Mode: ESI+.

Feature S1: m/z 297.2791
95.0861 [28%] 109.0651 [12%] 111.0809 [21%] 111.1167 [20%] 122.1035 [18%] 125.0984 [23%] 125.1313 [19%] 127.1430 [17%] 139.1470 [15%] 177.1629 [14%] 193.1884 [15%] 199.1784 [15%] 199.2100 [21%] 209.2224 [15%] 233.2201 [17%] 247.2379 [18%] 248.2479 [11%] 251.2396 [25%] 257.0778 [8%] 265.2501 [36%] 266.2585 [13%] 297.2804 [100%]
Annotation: Ion C19H37O2+, likely [M+H]+ of C19H36O2; structure open. Observed at 519 s.

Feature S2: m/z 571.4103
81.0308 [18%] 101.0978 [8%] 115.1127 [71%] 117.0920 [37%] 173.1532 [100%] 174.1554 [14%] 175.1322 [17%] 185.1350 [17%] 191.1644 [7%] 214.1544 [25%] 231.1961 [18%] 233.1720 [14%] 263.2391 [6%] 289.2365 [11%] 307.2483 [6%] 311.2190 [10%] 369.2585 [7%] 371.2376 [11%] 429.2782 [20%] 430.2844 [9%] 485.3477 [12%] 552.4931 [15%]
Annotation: Fragments with one fitting formula: 117.0920 C6H13O2+, 115.1127 C7H15O+. Observed at 519 s.

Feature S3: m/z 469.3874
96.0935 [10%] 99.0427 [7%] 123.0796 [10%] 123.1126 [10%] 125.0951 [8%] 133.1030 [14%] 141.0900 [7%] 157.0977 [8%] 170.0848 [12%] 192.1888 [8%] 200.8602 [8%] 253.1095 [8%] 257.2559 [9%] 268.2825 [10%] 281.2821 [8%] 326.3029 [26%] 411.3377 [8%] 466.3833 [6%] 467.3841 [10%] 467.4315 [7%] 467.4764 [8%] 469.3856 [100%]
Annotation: Tentative composition C26H54NaO5+. This ion alone may not settle the call. Observed at 519 s.

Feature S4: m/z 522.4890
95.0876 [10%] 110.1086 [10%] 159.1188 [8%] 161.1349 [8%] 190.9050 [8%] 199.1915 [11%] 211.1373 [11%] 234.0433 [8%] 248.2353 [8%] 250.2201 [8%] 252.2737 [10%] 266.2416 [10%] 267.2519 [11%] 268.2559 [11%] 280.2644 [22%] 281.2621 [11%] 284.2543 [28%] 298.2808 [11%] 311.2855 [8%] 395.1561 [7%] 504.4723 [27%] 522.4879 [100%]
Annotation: Tentative composition C33H64NO3+. A better scan would help confirm this. Observed at 524 s.

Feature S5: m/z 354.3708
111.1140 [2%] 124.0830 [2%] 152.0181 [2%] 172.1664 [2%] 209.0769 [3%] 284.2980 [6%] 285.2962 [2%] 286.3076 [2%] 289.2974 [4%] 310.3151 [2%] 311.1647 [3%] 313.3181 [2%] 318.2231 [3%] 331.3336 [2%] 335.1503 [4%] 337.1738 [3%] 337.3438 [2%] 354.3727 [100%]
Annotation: Tentative composition C23H48NO+. A better scan would help confirm this. Observed at 525 s.

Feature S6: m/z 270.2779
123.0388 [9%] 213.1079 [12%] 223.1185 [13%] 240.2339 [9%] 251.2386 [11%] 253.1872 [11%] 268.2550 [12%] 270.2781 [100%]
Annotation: The ion is C17H36NO+. A better scan would help confirm this. Observed at 526 s.

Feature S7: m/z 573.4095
101.0976 [12%] 115.1136 [20%] 117.0920 [25%][C6H13O2+] 161.0946 [11%] 173.1554 [35%] 231.1981 [10%] 233.1805 [10%] 278.1815 [11%] 289.2441 [18%] 299.2571 [15%][C18H35O3+] 317.1736 [100%][C17H26NaO4+] 318.1819 [21%] 319.1903 [13%][C19H27O4+] 347.2796 [12%][C19H39O5+] 371.2403 [10%] 412.3796 [11%] 417.3508 [11%][C31H45+ (C2H13NaO6 lost)] 512.3781 [10%] 524.3760 [15%] 539.4176 [10%] 571.3945 [29%] 573.4107 [99%][C33H58NaO6+ precursor]
Annotation: Tentative composition C33H58NaO6+. A better scan would help confirm this. Observed at 527 s.

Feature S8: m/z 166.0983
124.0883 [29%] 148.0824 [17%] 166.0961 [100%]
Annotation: Ion C8H12N3O+, likely [M+H]+ of C8H11N3O; structure open. Observed at 529 s.

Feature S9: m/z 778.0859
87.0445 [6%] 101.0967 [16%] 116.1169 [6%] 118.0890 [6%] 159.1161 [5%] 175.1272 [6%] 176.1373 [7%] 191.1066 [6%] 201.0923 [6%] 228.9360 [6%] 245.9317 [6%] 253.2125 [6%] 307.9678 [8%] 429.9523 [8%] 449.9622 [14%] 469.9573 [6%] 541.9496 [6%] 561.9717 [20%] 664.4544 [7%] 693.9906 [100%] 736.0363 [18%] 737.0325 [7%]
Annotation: Neutral losses: C3H6 to 736.0363. Fragments with one fitting formula: 116.1169 C5H14N3+, 101.0967 C6H13O+, 87.0445 C4H7O2+. Observed at 534 s.

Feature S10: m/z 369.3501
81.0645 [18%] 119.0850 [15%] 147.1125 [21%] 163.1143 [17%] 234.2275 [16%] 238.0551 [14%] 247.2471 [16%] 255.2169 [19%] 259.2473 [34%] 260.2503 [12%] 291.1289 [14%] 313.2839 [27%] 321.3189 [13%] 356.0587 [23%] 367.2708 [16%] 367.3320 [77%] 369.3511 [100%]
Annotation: Tentative composition C27H45+. A better scan would help confirm this. Much of the strong signal is not assigned to this ion. Observed at 536 s.

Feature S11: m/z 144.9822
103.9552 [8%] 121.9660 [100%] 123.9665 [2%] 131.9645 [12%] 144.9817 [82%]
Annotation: Tentative composition C5H2N2NaS+. A better scan would help confirm this. Much of the strong signal is not assigned to this ion. Observed at 537 s.

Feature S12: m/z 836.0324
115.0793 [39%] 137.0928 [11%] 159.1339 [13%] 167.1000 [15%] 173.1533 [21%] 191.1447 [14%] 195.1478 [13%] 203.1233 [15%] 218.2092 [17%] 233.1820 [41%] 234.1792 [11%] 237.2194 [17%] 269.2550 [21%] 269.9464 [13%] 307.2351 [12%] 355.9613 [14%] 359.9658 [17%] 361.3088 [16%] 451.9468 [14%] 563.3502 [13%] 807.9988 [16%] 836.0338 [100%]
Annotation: Neutral losses: C2H4 to 807.9988. Observed at 538 s.

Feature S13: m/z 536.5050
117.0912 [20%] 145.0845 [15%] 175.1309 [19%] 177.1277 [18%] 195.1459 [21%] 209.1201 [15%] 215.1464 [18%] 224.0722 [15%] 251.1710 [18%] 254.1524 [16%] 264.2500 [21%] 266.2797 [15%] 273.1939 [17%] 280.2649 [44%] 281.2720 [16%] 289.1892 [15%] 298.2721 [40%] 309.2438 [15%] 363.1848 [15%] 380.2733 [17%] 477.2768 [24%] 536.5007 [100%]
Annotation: The ion is C34H66NO3+. A better scan would help confirm this. Much of the strong signal is not assigned to this ion. Observed at 539 s.

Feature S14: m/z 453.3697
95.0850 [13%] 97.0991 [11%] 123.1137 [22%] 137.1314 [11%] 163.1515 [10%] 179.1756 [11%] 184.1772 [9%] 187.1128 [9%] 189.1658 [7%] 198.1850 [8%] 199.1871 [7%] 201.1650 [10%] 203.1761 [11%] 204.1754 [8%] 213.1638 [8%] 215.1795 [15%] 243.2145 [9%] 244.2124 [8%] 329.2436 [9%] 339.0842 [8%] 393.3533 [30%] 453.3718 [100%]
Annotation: The ion is C31H49O2+. A better scan would help confirm this. Observed at 539 s.

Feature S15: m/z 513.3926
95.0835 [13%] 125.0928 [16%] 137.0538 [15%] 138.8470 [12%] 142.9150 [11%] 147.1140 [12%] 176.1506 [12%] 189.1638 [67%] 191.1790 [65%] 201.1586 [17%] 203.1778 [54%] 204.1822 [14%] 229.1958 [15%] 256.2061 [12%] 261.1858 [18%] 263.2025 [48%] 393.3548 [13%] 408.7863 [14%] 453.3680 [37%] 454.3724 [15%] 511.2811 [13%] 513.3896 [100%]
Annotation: The ion is C33H53O4+. Observed at 541 s.

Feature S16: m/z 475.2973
137.1291 [4%] 152.0665 [9%] 205.1921 [6%] 207.1367 [5%] 234.0397 [4%] 251.0477 [100%] 267.1203 [7%] 305.0940 [5%][C16H18O4P+ (C12H26 lost)] 307.1086 [35%][C16H20O4P+ (C12H24 lost)] 308.1068 [4%] 363.1724 [65%][C20H28O4P+ (C8H16 lost)] 364.1662 [12%] 419.2353 [75%][C24H36O4P+ (C4H8 lost)] 419.3661 [3%] 419.9421 [4%] 420.2390 [14%] 460.4916 [4%] 472.3227 [4%] 472.4073 [6%] 473.2711 [5%] 473.3130 [4%] 475.2945 [68%][C28H44O4P+ precursor]
Annotation: The ion is C28H44O4P+. Class: Organic phosphoric acids and derivatives. Observed at 544 s.

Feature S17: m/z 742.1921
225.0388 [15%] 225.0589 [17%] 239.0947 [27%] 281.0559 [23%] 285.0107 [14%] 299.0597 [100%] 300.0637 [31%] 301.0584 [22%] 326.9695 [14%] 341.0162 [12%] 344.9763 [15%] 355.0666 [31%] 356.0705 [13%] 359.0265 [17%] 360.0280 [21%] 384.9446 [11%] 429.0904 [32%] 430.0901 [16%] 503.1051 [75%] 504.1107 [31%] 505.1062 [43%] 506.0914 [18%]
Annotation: No confident match or formula. Observed at 546 s.

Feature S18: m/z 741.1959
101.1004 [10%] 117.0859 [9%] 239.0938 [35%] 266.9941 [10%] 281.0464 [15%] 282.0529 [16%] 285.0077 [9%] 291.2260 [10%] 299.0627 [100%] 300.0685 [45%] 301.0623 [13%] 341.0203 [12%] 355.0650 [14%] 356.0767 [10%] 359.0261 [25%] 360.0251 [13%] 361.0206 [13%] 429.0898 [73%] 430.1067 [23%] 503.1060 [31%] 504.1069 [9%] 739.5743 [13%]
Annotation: Reads as siloxane background ion. A better scan would help confirm this. Observed at 548 s.

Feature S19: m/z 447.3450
141.1606 [15%] 142.1659 [6%] 149.0223 [100%][C8H5O3+] 151.1448 [6%] 165.0894 [5%][C10H13O2+] 167.0331 [27%][C8H7O4+] 168.0379 [7%] 169.0395 [7%] 183.1754 [6%][C12H23O+] 189.1701 [7%] 190.0932 [5%] 201.1726 [7%] 289.1858 [7%] 307.1871 [17%] 325.1925 [5%] 343.1995 [7%] 360.0405 [5%] 399.2276 [6%] 431.1581 [6%] 445.2360 [10%] 445.3148 [5%] 447.3508 [5%][C28H47O4+ precursor]
Annotation: Ion C28H47O4+, likely [M+H]+ of C28H46O4; structure open. A better scan would help confirm this. Observed at 554 s.

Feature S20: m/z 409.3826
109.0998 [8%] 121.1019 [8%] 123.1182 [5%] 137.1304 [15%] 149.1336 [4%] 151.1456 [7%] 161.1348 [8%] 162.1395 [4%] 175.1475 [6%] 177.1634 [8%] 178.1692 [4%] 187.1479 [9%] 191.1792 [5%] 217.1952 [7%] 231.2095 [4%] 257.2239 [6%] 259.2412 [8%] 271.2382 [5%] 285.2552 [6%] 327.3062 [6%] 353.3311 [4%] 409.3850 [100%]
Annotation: Tentative composition C30H49+. Observed at 555 s.

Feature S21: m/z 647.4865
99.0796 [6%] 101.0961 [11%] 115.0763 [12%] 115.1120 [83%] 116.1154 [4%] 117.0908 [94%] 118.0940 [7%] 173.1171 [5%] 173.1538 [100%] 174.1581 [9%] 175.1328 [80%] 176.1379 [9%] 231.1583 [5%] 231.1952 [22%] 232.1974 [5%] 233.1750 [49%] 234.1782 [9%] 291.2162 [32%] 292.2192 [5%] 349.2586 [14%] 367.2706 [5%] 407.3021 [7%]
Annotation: Tentative formulas, best first: C39H67O7+, score 0.75. If right, neutral C39H66O7, [M+H]+. Assuming C39H67O7+: fragments: 407.3021 C21H43O7+, 367.2706 C18H39O7+, 349.2586 C18H37O6+, 291.2162 C15H31O5+, 233.1750 C12H25O4+, 231.1952 C13H27O3+, 231.1583 C12H23O4+, 175.1328 C9H19O3+, 173.1538 C10H21O2+, 173.1171 C9H17O3+, 117.0908 C6H13O2+, 115.1120 C7H15O+, 115.0763 C6H11O2+, 101.0961 C6H13O+, 99.0796 C6H11O+. Observed at 555 s.

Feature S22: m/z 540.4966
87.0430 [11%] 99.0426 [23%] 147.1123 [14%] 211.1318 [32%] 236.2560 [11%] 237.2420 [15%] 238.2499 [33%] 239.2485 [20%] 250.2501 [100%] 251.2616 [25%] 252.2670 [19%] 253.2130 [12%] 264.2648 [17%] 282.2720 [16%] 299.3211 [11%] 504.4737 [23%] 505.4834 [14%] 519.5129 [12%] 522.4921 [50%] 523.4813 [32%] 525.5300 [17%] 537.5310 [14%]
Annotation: The ion is C33H66NO4+. Much of the strong signal is not assigned to this ion. Observed at 557 s.

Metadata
Organism: Homo sapiens
Mass spectrometer: maXis
Preparation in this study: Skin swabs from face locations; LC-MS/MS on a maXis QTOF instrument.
Material: facial skin swab
Treatment: Colgate facial cleanser
Time: day 14, 0 hours after use
Data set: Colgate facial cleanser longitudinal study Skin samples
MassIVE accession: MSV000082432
